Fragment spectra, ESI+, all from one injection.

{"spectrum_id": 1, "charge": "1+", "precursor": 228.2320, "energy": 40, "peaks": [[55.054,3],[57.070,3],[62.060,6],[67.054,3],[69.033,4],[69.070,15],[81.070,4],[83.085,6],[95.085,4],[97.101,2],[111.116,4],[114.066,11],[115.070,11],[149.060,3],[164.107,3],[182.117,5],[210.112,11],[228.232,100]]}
Likely formula C14H29NO ([M+H]+, ion C14H30NO+). A better scan would help confirm this. (p = 0.76). RT 4.3 min.
Annotated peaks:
- m/z 55.054 C4H7+
- m/z 57.070 C4H9+
- m/z 62.060 C2H8NO+
- m/z 67.054 C5H7+
- m/z 69.033 C4H5O+
- m/z 69.070 C5H9+
- m/z 81.070 C6H9+
- m/z 83.085 C6H11+
- m/z 95.085 C7H11+
- m/z 97.101 C7H13+
- m/z 111.116 C8H15+
- m/z 228.232 C14H30NO+ precursor

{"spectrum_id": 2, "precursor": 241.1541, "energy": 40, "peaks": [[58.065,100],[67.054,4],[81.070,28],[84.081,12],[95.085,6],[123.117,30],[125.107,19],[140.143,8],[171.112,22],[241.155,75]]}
Tentative composition C12H21N2O3+. (p = 0.83) The spectrum may be mixed. RT 4.4 min.
Annotated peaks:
- m/z 58.065 C3H8N+
- m/z 67.054 C5H7+
- m/z 81.070 C6H9+
- m/z 84.081 C5H10N+
- m/z 95.085 C7H11+
- m/z 123.117 C9H15+
- m/z 125.107 C7H13N2+
- m/z 140.143 C9H18N+
- m/z 171.112 C8H15N2O2+ (loss of C4H6O)
- m/z 241.155 C12H21N2O3+ precursor

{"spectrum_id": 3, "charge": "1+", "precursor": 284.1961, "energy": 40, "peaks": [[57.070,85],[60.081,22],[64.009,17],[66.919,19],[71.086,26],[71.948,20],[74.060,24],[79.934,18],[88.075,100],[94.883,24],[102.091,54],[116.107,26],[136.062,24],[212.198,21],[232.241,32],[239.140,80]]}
Tentative composition C14H26N3O3+. This spectrum alone may not be enough to confirm it. (p = 0.74). RT 4.4 min.
Annotated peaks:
- m/z 57.070 C4H9+
- m/z 60.081 C3H10N+
- m/z 71.086 C5H11+
- m/z 74.060 C3H8NO+
- m/z 88.075 C4H10NO+
- m/z 102.091 C5H12NO+
- m/z 116.107 C6H14NO+

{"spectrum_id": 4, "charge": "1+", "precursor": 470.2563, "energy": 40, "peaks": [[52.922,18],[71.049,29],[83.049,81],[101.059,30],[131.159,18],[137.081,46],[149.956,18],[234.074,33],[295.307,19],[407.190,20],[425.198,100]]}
Mass differences fit C2H7N to 425.198. Small ions: 137.081 C5H13O4+, 101.059 C5H9O2+, 83.049 C5H7O+, 71.049 C4H7O+. Tentative formulas, best first: C24H40NO6S+ (64% of fragment height). RT 4.4 min.

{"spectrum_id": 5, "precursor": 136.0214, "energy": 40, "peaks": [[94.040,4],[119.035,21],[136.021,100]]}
Tentative composition C7H6NS+. A better scan would help confirm this. The spectrum may be mixed. RT 4.4 min.

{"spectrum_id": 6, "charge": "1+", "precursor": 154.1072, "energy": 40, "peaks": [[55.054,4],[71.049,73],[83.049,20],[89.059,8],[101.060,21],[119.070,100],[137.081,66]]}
Likely Pentaerythritol, OCC(CO)(CO)CO (C5H12O4, [M+NH4]+). Class: Organooxygen compounds. (p = 0.74). RT 4.4 min.
Annotated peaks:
- m/z 55.054 C4H7+ (loss of CH9NO4)
- m/z 71.049 C4H7O+ (loss of CH9NO3)
- m/z 83.049 C5H7O+ (loss of H9NO3)
- m/z 89.059 C4H9O2+ (loss of CH7NO2)
- m/z 101.060 C5H9O2+ (loss of 2 H2O + NH3)
- m/z 119.070 C5H11O3+ (loss of H2O + NH3)
- m/z 137.081 C5H13O4+ (loss of NH3)
Structure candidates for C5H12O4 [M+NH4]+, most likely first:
- Pentaerythritol, OCC(CO)(CO)CO 0.74
- 2-Methylerythritol, CC(O)(CO)C(O)CO 0.03
- other 0.23

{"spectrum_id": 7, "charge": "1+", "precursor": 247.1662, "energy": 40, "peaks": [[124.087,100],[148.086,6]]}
Tentative composition C12H19N6+. (p = 0.74). RT 4.4 min.
Annotated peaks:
- m/z 124.087 C6H10N3+
- m/z 148.086 C8H10N3+ (loss of C4H9N3)

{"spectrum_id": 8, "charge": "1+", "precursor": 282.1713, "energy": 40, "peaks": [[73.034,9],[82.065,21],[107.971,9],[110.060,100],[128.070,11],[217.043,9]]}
Small ions: 128.070 C6H10NO2+, 110.060 C6H8NO+, 82.065 C5H8N+. RT 4.3 min.

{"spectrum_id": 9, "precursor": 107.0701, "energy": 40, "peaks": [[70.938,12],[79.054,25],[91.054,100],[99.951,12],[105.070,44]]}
Tentative composition C4H11O3+. A better scan would help confirm this. Some main peaks are unassigned, so the spectrum may be mixed. RT 4.4 min.

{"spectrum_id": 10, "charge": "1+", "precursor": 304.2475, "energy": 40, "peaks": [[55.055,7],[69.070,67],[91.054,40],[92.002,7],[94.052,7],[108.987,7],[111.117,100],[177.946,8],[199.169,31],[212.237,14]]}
Tentatively 2,2,4-Trimethyl-1,3-pentadienol diisobutyrate, CC(C)C(=O)OCC(C)(C)C(OC(=O)C(C)C)C(C)C or a related isomer (C16H30O4, [M+NH4]+). Class: Carboxylic acids and derivatives. (p = 0.70). RT 4.3 min.
Annotated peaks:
- m/z 55.055 C4H7+
- m/z 69.070 C5H9+
- m/z 91.054 C7H7+
- m/z 111.117 C8H15+
- m/z 199.169 C12H23O2+
- m/z 212.237 C14H30N+ (loss of C2H4O4)
Structure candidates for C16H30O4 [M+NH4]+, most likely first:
- 2,2,4-Trimethyl-1,3-pentadienol diisobutyrate, CC(C)C(=O)OCC(C)(C)C(OC(=O)C(C)C)C(C)C 0.40
- other 0.60

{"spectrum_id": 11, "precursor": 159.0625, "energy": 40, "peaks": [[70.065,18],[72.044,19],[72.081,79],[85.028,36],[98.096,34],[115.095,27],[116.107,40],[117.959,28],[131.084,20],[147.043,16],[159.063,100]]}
Small ions: 85.028 C4H5O2+. The spectrum may be mixed. RT 4.4 min.

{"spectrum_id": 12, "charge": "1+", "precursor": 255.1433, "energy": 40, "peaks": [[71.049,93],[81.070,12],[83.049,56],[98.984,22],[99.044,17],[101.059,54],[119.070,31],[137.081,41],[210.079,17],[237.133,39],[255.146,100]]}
Mass differences fit H2O to 237.133. Tentative formulas, best first: C10H23O7+ (85% of fragment height). The first would be C10H22O7 as [M+H]+. Under C10H23O7+: fragments: 237.133 C10H21O6+, 137.081 C5H13O4+, 119.070 C5H11O3+, 101.059 C5H9O2+, 99.044 C5H7O2+, 83.049 C5H7O+, 81.070 C6H9+, 71.049 C4H7O+. RT 4.3 min.

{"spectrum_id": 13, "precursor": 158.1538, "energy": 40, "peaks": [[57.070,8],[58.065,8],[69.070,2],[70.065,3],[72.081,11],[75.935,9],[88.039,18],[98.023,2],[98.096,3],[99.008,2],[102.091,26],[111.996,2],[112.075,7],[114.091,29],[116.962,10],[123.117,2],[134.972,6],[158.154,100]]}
Likely formula C9H19NO ([M+H]+, ion C9H20NO+). (p = 0.88) The spectrum may be mixed. RT 4.4 min.
Annotated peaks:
- m/z 57.070 C4H9+
- m/z 58.065 C3H8N+
- m/z 69.070 C5H9+ (loss of C4H11NO)
- m/z 70.065 C4H8N+ (loss of C5H12O)
- m/z 72.081 C4H10N+ (loss of C5H10O)
- m/z 98.096 C6H12N+ (loss of C3H8O)
- m/z 102.091 C5H12NO+ (loss of C4H8)
- m/z 114.091 C6H12NO+ (loss of C3H8)
- m/z 123.117 C9H15+ (loss of H2O + NH3)
- m/z 158.154 C9H20NO+ precursor

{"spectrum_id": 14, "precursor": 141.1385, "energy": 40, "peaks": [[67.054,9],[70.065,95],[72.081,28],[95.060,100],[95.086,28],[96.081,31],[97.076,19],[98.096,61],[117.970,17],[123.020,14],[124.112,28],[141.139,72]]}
Likely formula C8H16N2 ([M+H]+, ion C8H17N2+). (p = 0.75). RT 4.4 min.
Annotated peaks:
- m/z 67.054 C5H7+ (loss of C3H10N2)
- m/z 70.065 C4H8N+ (loss of C4H9N)
- m/z 72.081 C4H10N+ (loss of C4H7N)
- m/z 95.086 C7H11+ (loss of CH6N2)
- m/z 96.081 C6H10N+ (loss of C2H7N)
- m/z 97.076 C5H9N2+ (loss of C3H8)
- m/z 98.096 C6H12N+ (loss of C2H5N)
- m/z 124.112 C8H14N+ (loss of NH3)
- m/z 141.139 C8H17N2+ precursor

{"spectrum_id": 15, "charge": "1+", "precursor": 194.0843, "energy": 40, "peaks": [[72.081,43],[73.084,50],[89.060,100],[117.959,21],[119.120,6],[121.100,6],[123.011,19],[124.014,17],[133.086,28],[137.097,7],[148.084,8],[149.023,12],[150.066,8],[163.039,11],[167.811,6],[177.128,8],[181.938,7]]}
Tentative composition C7H16NO3S+. (p = 0.73). RT 4.3 min.
Annotated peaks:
- m/z 72.081 C4H10N+
- m/z 89.060 C4H9O2+
- m/z 123.011 C3H7O3S+ (loss of C4H9N)
- m/z 133.086 C6H13O3+ (loss of CH3NS)

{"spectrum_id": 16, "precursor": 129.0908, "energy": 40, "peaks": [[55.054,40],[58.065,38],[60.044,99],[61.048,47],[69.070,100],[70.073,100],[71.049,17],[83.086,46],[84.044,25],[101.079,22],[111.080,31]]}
Likely formula C7H12O2 ([M+H]+, ion C7H13O2+). The spectrum may be mixed. RT 4.4 min.

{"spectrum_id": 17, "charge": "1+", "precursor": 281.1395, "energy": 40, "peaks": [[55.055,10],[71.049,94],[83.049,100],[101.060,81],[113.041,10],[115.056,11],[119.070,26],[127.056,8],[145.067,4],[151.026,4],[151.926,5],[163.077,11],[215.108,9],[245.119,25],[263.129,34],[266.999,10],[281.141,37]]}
Mass differences fit H2O to 263.129, 2 H2O to 245.119. Small ions: 119.070 C5H11O3+, 101.060 C5H9O2+, 83.049 C5H7O+, 71.049 C4H7O+, 55.055 C4H7+. RT 4.4 min.

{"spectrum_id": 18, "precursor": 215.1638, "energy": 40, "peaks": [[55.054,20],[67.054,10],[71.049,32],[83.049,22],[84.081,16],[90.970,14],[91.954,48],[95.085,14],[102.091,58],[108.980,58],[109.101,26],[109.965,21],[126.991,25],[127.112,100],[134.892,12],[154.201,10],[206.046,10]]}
Small ions: 127.112 C8H15O+, 109.101 C8H13+, 95.085 C7H11+, 83.049 C5H7O+, 71.049 C4H7O+, 67.054 C5H7+, 55.054 C4H7+. The spectrum may be mixed. RT 4.4 min.

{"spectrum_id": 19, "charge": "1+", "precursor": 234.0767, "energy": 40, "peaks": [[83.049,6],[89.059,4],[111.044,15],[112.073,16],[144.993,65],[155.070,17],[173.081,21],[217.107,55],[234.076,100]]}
Likely formula C7H17NO4S ([M+Na]+, ion C7H17NNaO4S+). Class: Organic sulfonic acids and derivatives. (p = 0.75). RT 4.3 min.
Annotated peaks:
- m/z 83.049 C5H7O+
- m/z 89.059 C4H9O2+
- m/z 111.044 C6H7O2+
- m/z 112.073 C4H11NNaO+
- m/z 144.993 C3H6NaO3S+ (loss of C4H11NO)
- m/z 234.076 C7H17NNaO4S+ precursor
Structure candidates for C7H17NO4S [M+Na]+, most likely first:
- C[N+](C)(CCO)CCCS(=O)(=O)[O-] 0.35
- other 0.65

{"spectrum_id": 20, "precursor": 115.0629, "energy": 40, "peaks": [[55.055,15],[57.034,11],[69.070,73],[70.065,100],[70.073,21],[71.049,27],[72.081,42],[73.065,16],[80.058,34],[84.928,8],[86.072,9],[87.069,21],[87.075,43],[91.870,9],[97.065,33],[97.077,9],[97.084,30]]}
Small ions: 73.065 C4H9O+, 71.049 C4H7O+, 70.065 C4H8N+, 69.070 C5H9+, 57.034 C3H5O+, 55.055 C4H7+. The spectrum may be mixed. RT 4.4 min.

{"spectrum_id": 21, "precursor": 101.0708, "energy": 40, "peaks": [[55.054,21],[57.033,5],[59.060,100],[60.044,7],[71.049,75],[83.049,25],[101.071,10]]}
Likely formula C4H8N2O ([M+H]+, ion C4H9N2O+). The spectrum may be mixed. RT 4.4 min.

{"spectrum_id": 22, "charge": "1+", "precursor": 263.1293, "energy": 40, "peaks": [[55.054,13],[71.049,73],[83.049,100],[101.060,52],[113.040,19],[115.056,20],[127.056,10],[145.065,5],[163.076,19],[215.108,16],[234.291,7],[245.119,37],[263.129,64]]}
Mass differences fit H2O to 245.119. Small ions: 101.060 C5H9O2+, 83.049 C5H7O+, 71.049 C4H7O+, 55.054 C4H7+. RT 4.5 min.

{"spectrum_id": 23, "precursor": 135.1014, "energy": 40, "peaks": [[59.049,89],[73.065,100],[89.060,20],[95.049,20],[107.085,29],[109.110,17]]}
Tentatively 2-(2-Ethoxyethoxy)ethanol, CCOCCOCCO or a related isomer (C6H14O3, [M+H]+). Class: Organooxygen compounds. (p = 0.52). RT 4.4 min.
Annotated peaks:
- m/z 59.049 C3H7O+ (loss of C3H8O2)
- m/z 73.065 C4H9O+ (loss of C2H6O2)
- m/z 89.060 C4H9O2+ (loss of C2H6O)
Structure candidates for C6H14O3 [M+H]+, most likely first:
- 2-(2-Ethoxyethoxy)ethanol, CCOCCOCCO 0.44
- other 0.56

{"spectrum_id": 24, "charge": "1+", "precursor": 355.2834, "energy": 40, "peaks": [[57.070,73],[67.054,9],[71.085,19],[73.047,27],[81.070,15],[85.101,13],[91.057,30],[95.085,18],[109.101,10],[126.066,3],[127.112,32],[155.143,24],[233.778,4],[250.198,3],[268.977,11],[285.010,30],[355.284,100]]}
Tentative composition C21H39O4+. Possibly formed in the source. (p = 0.70). RT 4.4 min.
Annotated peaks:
- m/z 57.070 C4H9+
- m/z 67.054 C5H7+
- m/z 71.085 C5H11+
- m/z 81.070 C6H9+
- m/z 85.101 C6H13+
- m/z 95.085 C7H11+
- m/z 109.101 C8H13+
- m/z 127.112 C8H15O+
- m/z 155.143 C10H19O+
- m/z 355.284 C21H39O4+ precursor

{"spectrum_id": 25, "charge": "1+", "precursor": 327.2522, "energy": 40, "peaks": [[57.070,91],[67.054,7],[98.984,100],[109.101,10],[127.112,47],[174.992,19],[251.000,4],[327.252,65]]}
Composition C19H35O4+; not identified further. Possibly formed in the source. (p = 0.98) The spectrum may be mixed. RT 4.4 min.
Annotated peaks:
- m/z 57.070 C4H9+
- m/z 67.054 C5H7+
- m/z 109.101 C8H13+
- m/z 127.112 C8H15O+
- m/z 327.252 C19H35O4+ precursor

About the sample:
Acquired on: Thermo Q Exactive HF-X Orbitrap
Method: data-dependent MS/MS, positive mode
Run type: pooled QC
Run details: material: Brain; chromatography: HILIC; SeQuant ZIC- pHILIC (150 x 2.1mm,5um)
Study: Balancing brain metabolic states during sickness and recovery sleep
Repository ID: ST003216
